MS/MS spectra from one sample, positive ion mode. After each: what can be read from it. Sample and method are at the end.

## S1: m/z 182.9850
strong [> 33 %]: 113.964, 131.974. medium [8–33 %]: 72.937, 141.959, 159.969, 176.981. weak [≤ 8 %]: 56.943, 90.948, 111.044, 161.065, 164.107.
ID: Reads as inorganic or metal-containing ion. Estimated probability 0.80. Retention 98 s.

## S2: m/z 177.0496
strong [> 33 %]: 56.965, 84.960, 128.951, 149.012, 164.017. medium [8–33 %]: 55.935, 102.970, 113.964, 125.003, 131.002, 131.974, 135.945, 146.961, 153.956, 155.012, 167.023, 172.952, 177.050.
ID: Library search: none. No confident formula. Retention 99 s.

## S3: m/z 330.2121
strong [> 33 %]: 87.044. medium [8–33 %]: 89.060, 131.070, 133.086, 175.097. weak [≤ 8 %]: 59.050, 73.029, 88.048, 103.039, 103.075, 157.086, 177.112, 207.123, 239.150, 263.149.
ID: C13H32NO8+; most likely C13H28O8 as [M+NH4]+. No structure assigned. Estimated probability 0.80. Retention 104 s.
Candidates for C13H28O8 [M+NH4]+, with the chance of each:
- OCCOCCOCCOCCOCCOCC(O)CO 0.06
- COC(O)COCCOCCOCCOCCOCCO 0.05
- something else 0.89
Annotated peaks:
- m/z 87.044 C4H7O2+
- m/z 89.060 C4H9O2+
- m/z 131.070 C6H11O3+ loss of C7H21NO5
- m/z 175.097 C8H15O4+ loss of C5H17NO4
- m/z 263.149 C12H23O6+ loss of CH9NO2

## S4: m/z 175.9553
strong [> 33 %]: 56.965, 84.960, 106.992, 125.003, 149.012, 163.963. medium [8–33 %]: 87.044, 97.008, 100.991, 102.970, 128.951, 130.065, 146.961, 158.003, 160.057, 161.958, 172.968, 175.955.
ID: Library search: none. No confident formula. Retention 105 s.

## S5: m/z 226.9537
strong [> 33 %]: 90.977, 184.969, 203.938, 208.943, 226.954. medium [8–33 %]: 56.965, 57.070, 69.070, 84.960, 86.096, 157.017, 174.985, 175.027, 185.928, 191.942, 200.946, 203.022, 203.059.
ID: Reads as inorganic or metal-containing ion. Estimated probability 0.80. Retention 108 s.

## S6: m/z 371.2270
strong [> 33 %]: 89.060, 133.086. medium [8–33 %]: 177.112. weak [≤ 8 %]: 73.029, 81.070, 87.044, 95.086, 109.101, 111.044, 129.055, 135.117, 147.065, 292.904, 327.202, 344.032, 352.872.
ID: [M+H]+ of C16H34O9, probably Octaethylene glycol, OCCOCCOCCOCCOCCOCCOCCOCCO. Estimated probability 0.89. Retention 107 s.
Candidates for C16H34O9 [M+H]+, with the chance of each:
- Octaethylene glycol, OCCOCCOCCOCCOCCOCCOCCOCCO 0.89
- something else 0.11
Annotated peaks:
- m/z 87.044 C4H7O2+
- m/z 89.060 C4H9O2+ (*CCOCCO)
- m/z 95.086 C7H11+
- m/z 129.055 C6H9O3+

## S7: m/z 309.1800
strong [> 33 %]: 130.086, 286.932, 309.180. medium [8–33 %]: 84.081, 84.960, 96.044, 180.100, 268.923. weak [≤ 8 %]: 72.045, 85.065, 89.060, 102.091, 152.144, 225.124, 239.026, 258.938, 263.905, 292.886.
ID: Tentative composition C16H25N2O4+. The call may need more than this one scan. Retention 106 s.

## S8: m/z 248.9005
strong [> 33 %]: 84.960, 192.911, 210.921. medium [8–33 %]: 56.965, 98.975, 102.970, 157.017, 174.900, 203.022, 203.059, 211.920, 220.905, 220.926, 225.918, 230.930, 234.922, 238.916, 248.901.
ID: Reads as inorganic or metal-containing ion. Estimated probability 0.65. Retention 108 s.

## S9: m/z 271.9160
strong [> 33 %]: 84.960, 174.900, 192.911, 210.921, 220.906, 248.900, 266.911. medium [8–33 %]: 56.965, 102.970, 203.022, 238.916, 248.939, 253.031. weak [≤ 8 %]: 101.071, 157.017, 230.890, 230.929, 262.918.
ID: Reads as inorganic or metal-containing ion. Estimated probability 0.80. Retention 100 s.

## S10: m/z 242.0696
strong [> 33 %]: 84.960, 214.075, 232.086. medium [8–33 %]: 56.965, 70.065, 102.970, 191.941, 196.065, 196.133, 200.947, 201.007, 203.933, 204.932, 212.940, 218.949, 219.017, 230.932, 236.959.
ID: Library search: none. No confident formula. Neutral losses: CO to 214.075, CH2O2 to 196.065. Fragments with one fitting formula: 70.065 C4H8N+. Retention 105 s.

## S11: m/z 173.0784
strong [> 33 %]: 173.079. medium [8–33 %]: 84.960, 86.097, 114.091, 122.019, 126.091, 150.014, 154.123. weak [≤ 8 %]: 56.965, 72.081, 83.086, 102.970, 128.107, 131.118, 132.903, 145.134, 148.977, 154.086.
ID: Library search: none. No confident formula. Retention 101 s.

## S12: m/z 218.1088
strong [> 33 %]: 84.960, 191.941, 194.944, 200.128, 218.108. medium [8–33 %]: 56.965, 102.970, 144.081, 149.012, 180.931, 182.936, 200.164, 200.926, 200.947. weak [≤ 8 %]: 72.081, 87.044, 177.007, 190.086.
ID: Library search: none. No confident formula. Retention 108 s.

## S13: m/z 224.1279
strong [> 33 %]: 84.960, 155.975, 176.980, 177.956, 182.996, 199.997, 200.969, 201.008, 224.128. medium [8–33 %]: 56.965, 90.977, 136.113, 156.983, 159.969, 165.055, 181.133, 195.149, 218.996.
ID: The ion is C12H18NO3+. A better scan would help confirm this. Some main peaks are unassigned, so the spectrum may be mixed. Retention 105 s.

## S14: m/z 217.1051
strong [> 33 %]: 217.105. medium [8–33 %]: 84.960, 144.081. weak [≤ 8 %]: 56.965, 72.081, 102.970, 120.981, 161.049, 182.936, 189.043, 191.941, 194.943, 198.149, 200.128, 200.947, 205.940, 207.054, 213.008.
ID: Reads as inorganic or metal-containing ion. A better scan would help confirm this. Estimated probability 0.78. Retention 105 s.

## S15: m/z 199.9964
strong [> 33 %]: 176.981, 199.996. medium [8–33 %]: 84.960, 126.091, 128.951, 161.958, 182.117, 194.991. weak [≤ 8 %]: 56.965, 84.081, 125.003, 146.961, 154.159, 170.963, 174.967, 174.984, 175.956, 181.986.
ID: Reads as inorganic or metal-containing ion. Estimated probability 0.80. Retention 99 s.

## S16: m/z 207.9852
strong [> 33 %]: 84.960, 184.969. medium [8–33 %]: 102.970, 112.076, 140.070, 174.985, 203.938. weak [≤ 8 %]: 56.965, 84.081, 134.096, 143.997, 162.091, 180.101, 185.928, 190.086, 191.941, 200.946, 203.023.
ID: Probably not a sample metabolite as such: calcium adduct ion, CaC6H6N3OS+. Estimated probability 0.63. Retention 99 s.

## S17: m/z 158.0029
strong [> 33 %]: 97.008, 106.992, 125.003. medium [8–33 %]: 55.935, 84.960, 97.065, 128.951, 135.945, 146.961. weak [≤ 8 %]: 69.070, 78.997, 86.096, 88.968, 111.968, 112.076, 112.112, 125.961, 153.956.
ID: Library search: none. No confident formula. Retention 100 s.

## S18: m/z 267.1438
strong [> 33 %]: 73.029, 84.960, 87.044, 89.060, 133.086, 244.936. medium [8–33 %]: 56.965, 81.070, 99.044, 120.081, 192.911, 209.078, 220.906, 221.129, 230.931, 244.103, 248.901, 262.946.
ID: C11H23O7+; most likely C11H22O7 as [M+H]+. No structure assigned. Estimated probability 0.83. Retention 105 s.
Candidates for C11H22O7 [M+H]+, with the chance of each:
- O=COCCOCCOCCOCCOCCO (in silico) 0.16
- something else 0.84
Annotated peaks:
- m/z 73.029 C3H5O2+ loss of C8H18O5
- m/z 81.070 C6H9+ loss of C5H14O7
- m/z 87.044 C4H7O2+ loss of C7H16O5
- m/z 89.060 C4H9O2+ loss of C7H14O5
- m/z 99.044 C5H7O2+ loss of C6H16O5

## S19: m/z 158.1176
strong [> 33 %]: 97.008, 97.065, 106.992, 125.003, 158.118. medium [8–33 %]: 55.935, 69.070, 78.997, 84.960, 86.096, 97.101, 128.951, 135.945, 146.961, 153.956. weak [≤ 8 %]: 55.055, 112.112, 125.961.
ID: The ion is C8H16NO2+. A better scan would help confirm this. Some main peaks are unassigned, so the spectrum may be mixed. Retention 103 s.

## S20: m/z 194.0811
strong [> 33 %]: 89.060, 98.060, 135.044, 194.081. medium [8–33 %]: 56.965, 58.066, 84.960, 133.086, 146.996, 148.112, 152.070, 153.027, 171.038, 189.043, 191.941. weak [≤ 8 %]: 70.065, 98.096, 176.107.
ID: The ion is C10H12NO3+. A better scan would help confirm this. Estimated probability 0.97. Retention 99 s.
Annotated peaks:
- m/z 58.066 C3H8N+ loss of C7H4O3
- m/z 70.065 C4H8N+ loss of C6H4O3
- m/z 89.060 C4H9O2+ loss of C6H3NO
- m/z 98.060 C5H8NO+ loss of C5H4O2
- m/z 135.044 C8H7O2+ loss of C2H5NO
- m/z 152.070 C8H10NO2+ loss of C2H2O
- m/z 194.081 precursor

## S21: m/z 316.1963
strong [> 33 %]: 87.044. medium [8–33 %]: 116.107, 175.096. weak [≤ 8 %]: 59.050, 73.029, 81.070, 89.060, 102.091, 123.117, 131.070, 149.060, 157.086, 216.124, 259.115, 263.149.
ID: Tentative composition C12H30NO8+. This ion alone may not settle the call. Estimated probability 0.83. Retention 104 s.
Annotated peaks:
- m/z 87.044 C4H7O2+
- m/z 89.060 C4H9O2+
- m/z 116.107 C6H14NO+
- m/z 123.117 C9H15+ loss of C3H15NO8
- m/z 131.070 C6H11O3+ loss of C6H19NO5
- m/z 263.149 C12H23O6+ loss of 2 H2O + NH3

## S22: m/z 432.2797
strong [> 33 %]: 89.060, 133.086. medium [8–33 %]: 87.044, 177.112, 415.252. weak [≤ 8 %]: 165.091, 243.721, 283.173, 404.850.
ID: [M+NH4]+ of C18H38O10, probably Nonaethylene glycol, OCCOCCOCCOCCOCCOCCOCCOCCOCCO. Likely class: Organooxygen compounds. Estimated probability 0.87. Retention 103 s.
Candidates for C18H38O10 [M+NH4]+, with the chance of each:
- Nonaethylene glycol, OCCOCCOCCOCCOCCOCCOCCOCCOCCO 0.87
- something else 0.13
Annotated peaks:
- m/z 87.044 C4H7O2+
- m/z 89.060 C4H9O2+ (*CCOCCO)
- m/z 415.252 C18H39O10+ loss of NH3

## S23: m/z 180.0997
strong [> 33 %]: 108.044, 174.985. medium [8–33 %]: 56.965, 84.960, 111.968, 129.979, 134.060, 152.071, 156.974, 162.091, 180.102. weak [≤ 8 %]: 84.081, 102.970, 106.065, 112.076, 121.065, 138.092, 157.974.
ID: Tentative composition C8H15NNaO2+. This ion alone may not settle the call. Some main peaks are unassigned, so the spectrum may be mixed. Retention 102 s.

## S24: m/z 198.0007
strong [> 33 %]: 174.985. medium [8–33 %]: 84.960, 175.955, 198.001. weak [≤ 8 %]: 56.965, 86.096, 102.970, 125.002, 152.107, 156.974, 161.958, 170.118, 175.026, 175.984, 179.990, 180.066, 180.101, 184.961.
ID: Probably not a sample metabolite as such: calcium adduct ion, CaC5H8N3OS+. Estimated probability 0.62. Retention 108 s.

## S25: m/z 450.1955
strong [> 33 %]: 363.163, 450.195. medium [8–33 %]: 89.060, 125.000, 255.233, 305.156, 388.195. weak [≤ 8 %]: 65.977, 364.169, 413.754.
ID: Tentative composition C18H29N5NaO7+. This ion alone may not settle the call. Estimated probability 0.63. Retention 102 s.
Annotated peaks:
- m/z 89.060 C4H9O2+
- m/z 305.156 C12H26NaO7+ loss of C6H3N5
- m/z 363.163 C15H24N4NaO5+ loss of C3H5NO2
- m/z 388.195 C17H27N5NaO4+ loss of CH2O3
- m/z 450.195 precursor

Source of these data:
Sample origin: Homo sapiens
Acquired on: Q Exactive
Study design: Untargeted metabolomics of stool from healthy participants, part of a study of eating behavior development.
Extract: ethanol-water (9:1)
Clinical group: healthy
Material: stool
Method: C18 RP-UHPLC, Q Exactive, positive mode
Title: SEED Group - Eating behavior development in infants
Tags: Metabolomics
